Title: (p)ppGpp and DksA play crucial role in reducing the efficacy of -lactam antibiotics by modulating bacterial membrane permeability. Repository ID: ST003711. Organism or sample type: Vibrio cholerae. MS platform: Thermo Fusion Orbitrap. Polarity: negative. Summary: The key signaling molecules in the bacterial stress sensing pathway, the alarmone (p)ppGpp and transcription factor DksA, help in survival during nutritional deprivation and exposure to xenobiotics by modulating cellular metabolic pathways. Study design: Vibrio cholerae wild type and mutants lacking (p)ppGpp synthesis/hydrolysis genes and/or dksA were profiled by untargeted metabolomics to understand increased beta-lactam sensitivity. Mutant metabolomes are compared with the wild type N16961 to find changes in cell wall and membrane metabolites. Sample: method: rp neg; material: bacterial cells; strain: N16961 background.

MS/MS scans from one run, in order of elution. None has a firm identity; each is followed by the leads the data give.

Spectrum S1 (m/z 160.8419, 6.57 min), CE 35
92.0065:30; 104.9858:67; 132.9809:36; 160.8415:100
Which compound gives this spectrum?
Likely inorganic or metal-containing ion. This scan alone may not settle the call.

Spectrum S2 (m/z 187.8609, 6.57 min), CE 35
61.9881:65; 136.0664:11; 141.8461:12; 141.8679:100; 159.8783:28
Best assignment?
Likely inorganic or metal-containing ion.

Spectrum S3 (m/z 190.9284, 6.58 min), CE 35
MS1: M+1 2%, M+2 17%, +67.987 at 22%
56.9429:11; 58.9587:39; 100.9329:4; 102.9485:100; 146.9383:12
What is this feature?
Likely inorganic or metal-containing ion.

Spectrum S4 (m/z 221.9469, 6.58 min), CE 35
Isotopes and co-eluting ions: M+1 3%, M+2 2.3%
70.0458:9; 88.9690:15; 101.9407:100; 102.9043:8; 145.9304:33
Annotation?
Likely metal adduct ion.

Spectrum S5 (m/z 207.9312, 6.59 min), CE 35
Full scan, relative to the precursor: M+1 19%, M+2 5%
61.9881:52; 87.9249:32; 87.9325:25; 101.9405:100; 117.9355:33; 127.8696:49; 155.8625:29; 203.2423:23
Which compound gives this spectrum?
Likely inorganic or metal-containing ion.

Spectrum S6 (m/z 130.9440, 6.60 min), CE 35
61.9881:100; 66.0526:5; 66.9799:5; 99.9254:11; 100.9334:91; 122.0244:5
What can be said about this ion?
Likely inorganic or metal-containing ion. The spectrum may be mixed.

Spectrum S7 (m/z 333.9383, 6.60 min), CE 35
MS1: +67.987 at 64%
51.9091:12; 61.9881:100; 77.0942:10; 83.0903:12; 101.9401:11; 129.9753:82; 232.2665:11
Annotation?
Likely salt cluster ion: C4NO7F6Na2-. This scan alone may not settle the call.

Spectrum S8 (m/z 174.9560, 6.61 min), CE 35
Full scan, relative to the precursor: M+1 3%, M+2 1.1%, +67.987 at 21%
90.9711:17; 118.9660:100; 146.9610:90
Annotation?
Likely calcium adduct ion: CaC3H3O6-.

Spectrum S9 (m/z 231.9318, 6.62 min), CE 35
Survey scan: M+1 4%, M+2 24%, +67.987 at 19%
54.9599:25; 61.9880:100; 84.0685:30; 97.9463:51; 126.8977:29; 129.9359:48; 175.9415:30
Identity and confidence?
Likely inorganic or metal-containing ion.

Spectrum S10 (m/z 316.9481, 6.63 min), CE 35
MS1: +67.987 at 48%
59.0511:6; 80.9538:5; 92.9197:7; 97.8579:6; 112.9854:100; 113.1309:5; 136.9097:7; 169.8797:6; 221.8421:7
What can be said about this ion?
Likely inorganic or metal-containing ion.

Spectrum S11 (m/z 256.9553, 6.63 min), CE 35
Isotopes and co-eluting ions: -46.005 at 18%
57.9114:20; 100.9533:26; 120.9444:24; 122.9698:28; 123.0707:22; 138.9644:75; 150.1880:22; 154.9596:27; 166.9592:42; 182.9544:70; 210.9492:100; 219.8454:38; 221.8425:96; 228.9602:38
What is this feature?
Likely inorganic or metal-containing ion.

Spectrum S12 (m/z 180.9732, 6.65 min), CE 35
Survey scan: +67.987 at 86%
88.1257:9; 92.9195:28; 92.9935:50; 112.9853:100 C2F3O2- (CHNaO2 lost); 136.9834:49 C2HF3NaO2- (CO2 lost)
Which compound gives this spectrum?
Tentatively Trifluoroacetic acid, O=C(O)C(F)(F)F (C2HF3O2, [M-H+HCOONa]-). This ion alone may not settle the call.

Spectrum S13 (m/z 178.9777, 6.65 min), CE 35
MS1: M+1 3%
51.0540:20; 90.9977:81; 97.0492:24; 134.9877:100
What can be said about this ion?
Likely inorganic or metal-containing ion. This scan alone may not settle the call.

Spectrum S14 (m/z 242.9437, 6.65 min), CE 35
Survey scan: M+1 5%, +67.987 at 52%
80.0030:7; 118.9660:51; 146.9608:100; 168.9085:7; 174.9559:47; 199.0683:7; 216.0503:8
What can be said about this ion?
Likely inorganic or metal-containing ion.

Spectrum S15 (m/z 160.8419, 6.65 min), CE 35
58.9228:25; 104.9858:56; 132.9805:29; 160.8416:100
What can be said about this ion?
Likely inorganic or metal-containing ion. This scan alone may not settle the call.

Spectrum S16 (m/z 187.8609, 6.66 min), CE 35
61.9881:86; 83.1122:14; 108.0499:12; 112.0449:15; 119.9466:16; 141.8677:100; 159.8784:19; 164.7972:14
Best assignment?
Likely inorganic or metal-containing ion. This scan alone may not settle the call.

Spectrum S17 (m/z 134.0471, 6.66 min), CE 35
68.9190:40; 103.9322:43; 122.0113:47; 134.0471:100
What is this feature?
Tentative composition C5H4N5-. Some main peaks are unassigned, so the spectrum may be mixed.

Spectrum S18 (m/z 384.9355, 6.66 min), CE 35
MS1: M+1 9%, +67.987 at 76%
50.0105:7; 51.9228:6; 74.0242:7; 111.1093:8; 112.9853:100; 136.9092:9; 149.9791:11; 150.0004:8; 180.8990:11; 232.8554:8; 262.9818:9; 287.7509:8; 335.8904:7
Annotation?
Likely inorganic or metal-containing ion. This scan alone may not settle the call.

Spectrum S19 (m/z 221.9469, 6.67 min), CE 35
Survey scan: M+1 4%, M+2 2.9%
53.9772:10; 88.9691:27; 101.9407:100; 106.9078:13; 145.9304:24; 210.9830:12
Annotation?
Likely inorganic or metal-containing ion.

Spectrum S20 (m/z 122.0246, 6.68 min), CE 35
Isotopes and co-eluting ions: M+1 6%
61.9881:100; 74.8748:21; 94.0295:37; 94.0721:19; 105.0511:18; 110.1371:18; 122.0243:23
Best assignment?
Tentative composition C6H4NO2-. This scan alone may not settle the call. Some main peaks are unassigned, so the spectrum may be mixed.

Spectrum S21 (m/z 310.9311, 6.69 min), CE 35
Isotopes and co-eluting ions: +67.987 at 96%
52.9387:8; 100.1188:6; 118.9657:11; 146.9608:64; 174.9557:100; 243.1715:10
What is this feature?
Likely inorganic or metal-containing ion. This scan alone may not settle the call.

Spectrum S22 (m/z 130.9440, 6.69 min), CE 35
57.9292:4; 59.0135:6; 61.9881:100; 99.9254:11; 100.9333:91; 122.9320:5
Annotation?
Likely inorganic or metal-containing ion. The spectrum may be mixed.
